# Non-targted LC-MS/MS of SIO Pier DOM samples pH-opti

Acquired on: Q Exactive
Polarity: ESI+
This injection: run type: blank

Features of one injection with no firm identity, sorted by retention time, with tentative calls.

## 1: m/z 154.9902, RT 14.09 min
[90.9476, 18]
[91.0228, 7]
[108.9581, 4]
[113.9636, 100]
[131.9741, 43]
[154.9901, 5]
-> Reads as inorganic or metal-containing ion. Confidence 0.80.

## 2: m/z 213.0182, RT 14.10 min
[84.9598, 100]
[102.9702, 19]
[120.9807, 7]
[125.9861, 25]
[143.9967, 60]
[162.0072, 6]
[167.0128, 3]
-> Reads as calcium adduct ion (CaC6H9N2O4+). Confidence 0.89.

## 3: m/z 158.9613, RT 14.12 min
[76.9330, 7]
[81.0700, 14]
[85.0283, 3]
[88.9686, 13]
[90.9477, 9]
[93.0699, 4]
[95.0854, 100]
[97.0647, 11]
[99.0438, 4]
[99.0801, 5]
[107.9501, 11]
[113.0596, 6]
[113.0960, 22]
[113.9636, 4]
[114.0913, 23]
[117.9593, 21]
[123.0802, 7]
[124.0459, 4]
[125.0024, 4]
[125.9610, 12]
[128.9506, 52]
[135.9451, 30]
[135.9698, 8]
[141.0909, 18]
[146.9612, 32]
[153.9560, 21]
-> Reads as inorganic or metal-containing ion. A better scan would help confirm this. Confidence 0.78.
